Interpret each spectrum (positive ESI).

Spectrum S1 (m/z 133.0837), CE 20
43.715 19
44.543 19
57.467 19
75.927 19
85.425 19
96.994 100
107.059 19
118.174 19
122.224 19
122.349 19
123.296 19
Best ion formula, uncertain: C6H13O3+. This scan alone may not settle the call. Some main peaks are unassigned, so the spectrum may be mixed. It comes off at 1686 s.

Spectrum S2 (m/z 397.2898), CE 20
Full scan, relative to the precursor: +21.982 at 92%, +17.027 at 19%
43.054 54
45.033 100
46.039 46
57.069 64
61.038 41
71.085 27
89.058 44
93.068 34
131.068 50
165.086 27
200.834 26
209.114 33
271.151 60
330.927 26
Low-mass fragments fit 89.058 C4H9O2+, 71.085 C5H11+, 57.069 C4H9+, 45.033 C2H5O+, 43.054 C3H7+. Formula: undetermined. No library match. It comes off at 1687 s.

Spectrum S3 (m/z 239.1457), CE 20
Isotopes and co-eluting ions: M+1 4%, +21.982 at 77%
41.038 10 C3H5+ loss of C7H18O6
43.017 10 C2H3O+ loss of C8H20O5
45.033 100 C2H5O+ loss of C8H18O5
46.037 11
55.933 6
56.941 10
83.020 8
113.021 2
116.958 10
118.048 2
127.995 2
147.979 8
186.810 2
Ion C10H23O6+, likely [M+H]+ of C10H22O6; structure open. Likely class: Organooxygen compounds. This scan alone may not settle the call. (p = 0.90). It comes off at 1687 s.
Structure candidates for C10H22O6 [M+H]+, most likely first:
  pentaethylene glycol, OCCOCCOCCOCCOCCO (0.26)
  other (0.74)

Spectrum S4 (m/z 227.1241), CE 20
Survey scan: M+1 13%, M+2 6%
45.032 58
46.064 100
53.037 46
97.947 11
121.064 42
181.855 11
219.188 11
Low-mass fragments fit 46.064 C2H8N+, 45.032 C2H5O+. Formula: undetermined. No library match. It comes off at 1688 s.

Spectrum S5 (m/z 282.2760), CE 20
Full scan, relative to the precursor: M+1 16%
43.054 90 C3H7+
44.013 32 CH2NO+
44.050 58 C2H6N+
45.032 100 C2H5O+
45.045 59
46.064 49 C2H8N+
53.037 40 C4H5+
55.054 42 C4H7+
57.069 34 C4H9+
70.072 32
71.084 53 C5H11+
73.027 36
142.120 44 C8H16NO+ loss of C10H20
191.174 31
Best ion formula, uncertain: C18H36NO+. (p = 0.69). It comes off at 1689 s.

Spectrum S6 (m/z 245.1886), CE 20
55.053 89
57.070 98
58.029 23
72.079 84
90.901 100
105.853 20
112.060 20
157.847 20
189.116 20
Low-mass fragments fit 58.029 C2H4NO+, 57.070 C4H9+, 55.053 C4H7+. Formula: undetermined. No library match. The spectrum may be mixed. It comes off at 1691 s.

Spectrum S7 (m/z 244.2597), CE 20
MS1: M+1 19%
43.055 100 C3H7+
57.069 61 C4H9+ loss of C11H25NO
85.063 54 C5H9O+ loss of C10H25N
91.954 12
105.098 30
145.113 12
161.102 12
185.038 38
203.202 12
224.280 12
226.213 32
226.250 45 C15H32N+ loss of H2O
Best ion formula, uncertain: C15H34NO+. This scan alone may not settle the call. (p = 0.73). It comes off at 1692 s.
Structure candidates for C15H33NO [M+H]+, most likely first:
  laurixamine, CCCCCCCCCCCCOCCCN (0.21)
  other (0.79)

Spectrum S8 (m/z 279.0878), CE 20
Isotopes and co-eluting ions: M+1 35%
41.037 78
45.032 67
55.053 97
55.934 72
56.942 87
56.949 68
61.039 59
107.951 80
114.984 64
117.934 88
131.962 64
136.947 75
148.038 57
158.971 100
Low-mass fragments fit 55.053 C4H7+, 45.032 C2H5O+, 41.037 C3H5+. Formula: undetermined. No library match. It comes off at 1697 s.

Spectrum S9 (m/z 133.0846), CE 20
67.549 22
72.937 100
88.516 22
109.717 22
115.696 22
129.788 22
Best ion formula, uncertain: C6H13O3+. This scan alone may not settle the call. Some main peaks are unassigned, so the spectrum may be mixed. It comes off at 1698 s.

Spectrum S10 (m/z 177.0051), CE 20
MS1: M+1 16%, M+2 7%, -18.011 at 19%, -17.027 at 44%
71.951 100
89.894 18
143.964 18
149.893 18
Reads as inorganic or metal-containing ion. (p = 0.65). It comes off at 1698 s.

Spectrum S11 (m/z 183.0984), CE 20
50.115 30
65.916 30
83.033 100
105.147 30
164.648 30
Best ion formula, uncertain: C10H15O3+. This scan alone may not settle the call. Some main peaks are unassigned, so the spectrum may be mixed. It comes off at 1699 s.

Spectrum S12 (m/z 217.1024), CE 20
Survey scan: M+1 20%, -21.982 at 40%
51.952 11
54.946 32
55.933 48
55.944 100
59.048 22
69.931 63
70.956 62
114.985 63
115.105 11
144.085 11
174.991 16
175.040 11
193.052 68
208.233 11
Reads as inorganic or metal-containing ion. This scan alone may not settle the call. (p = 0.78). It comes off at 1701 s.

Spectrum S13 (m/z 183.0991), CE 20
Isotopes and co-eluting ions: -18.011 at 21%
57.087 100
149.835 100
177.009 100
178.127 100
Best ion formula, uncertain: C10H15O3+. This scan alone may not settle the call. Some main peaks are unassigned, so the spectrum may be mixed. It comes off at 1702 s.

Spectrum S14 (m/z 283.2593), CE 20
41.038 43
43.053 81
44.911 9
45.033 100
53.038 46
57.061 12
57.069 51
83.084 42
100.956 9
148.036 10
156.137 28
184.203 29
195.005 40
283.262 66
Low-mass fragments fit 83.084 C6H11+, 57.069 C4H9+, 45.033 C2H5O+, 43.053 C3H7+, 41.038 C3H5+. Formula: undetermined. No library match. The spectrum may be mixed. It comes off at 1704 s.

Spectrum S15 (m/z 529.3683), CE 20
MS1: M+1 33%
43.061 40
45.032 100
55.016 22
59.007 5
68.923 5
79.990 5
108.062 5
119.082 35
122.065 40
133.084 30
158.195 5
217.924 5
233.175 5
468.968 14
Low-mass fragments fit 55.016 C3H3O+, 45.032 C2H5O+. Formula: undetermined. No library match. It comes off at 1704 s.

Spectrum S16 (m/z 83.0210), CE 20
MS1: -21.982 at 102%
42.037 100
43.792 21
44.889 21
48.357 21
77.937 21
Best ion formula, uncertain: CH4N2NaO+. Another ion of the same compound would help confirm this. Some main peaks are unassigned, so the spectrum may be mixed. It comes off at 1707 s.

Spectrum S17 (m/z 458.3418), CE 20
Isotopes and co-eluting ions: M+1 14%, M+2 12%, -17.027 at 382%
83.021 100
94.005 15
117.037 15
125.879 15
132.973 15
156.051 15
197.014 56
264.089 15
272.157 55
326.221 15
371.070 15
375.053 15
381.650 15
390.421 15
Best ion formula, uncertain: C25H48NO6+. Another ion of the same compound would help confirm this. It comes off at 1707 s.

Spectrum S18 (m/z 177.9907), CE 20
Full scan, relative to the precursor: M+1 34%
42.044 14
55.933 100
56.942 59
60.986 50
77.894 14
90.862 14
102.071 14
Reads as inorganic or metal-containing ion. (p = 0.65). It comes off at 1707 s.

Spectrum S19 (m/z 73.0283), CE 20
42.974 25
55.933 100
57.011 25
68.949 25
Best ion formula, uncertain: C3H5O2+. Some main peaks are unassigned, so the spectrum may be mixed. It comes off at 1708 s.

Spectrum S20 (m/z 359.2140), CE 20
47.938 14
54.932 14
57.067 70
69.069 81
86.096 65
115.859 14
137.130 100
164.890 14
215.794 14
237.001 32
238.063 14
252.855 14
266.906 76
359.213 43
Low-mass fragments fit 86.096 C5H12N+, 69.069 C5H9+. Formula: undetermined. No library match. It comes off at 1709 s.

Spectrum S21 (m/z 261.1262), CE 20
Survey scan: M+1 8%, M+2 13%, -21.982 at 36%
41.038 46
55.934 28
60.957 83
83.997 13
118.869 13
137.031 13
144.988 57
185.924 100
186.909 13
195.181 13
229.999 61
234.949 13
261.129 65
Best ion formula, uncertain: C10H22NaO6+. Another ion of the same compound would help confirm this. Some main peaks are unassigned, so the spectrum may be mixed. It comes off at 1710 s.

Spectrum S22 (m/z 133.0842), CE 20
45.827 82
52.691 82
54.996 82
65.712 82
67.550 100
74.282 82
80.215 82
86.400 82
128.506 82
Best ion formula, uncertain: C6H13O3+. This scan alone may not settle the call. Some main peaks are unassigned, so the spectrum may be mixed. It comes off at 1711 s.

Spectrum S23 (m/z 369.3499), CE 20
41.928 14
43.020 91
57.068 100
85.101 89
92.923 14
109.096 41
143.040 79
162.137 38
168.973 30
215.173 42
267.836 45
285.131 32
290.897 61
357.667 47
Low-mass fragments fit 85.101 C6H13+, 57.068 C4H9+. Formula: undetermined. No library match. It comes off at 1712 s.

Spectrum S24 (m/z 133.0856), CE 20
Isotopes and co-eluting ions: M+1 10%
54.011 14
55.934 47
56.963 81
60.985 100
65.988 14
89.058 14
Best ion formula, uncertain: C6H13O3+. This scan alone may not settle the call. Some main peaks are unassigned, so the spectrum may be mixed. It comes off at 1712 s.

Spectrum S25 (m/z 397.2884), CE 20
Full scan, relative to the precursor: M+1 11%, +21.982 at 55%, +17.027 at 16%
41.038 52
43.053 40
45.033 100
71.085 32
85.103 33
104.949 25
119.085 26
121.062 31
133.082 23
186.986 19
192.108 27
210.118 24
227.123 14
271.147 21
Low-mass fragments fit 71.085 C5H11+, 45.033 C2H5O+, 43.053 C3H7+, 41.038 C3H5+. Formula: undetermined. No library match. It comes off at 1712 s.

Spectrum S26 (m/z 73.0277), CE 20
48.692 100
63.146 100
Best ion formula, uncertain: C3H5O2+. Possibly formed in the source. It comes off at 1713 s.

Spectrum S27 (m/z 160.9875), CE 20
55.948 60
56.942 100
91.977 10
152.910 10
Reads as inorganic or metal-containing ion. (p = 0.65). It comes off at 1713 s.

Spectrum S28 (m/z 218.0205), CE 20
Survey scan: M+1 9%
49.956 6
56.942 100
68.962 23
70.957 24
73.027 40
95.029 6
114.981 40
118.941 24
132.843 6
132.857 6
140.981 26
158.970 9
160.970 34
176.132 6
Reads as inorganic or metal-containing ion. (p = 0.65). It comes off at 1714 s.

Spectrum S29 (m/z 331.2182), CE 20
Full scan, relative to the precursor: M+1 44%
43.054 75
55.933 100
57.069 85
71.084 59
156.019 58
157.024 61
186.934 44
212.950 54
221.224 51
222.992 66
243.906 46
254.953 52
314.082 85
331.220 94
Low-mass fragments fit 71.084 C5H11+, 57.069 C4H9+, 43.054 C3H7+. Formula: undetermined. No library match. It comes off at 1714 s.

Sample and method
Organism: Homo sapiens
MS platform: Bruker TIMS tof MS
Sample metadata: extract: FASP filtrate; material: urine; sample source: Urine; factor: Metabolite peak Area; chromatography: Reversed phase; Bruker Intensity Solo 1.8 C18-2 (2.1 × 100 mm 1.8 μm 90 Å)
Project: Evaluation of FASP protocol for a mass spectrometry based multiomics analysis of urine sample
Repository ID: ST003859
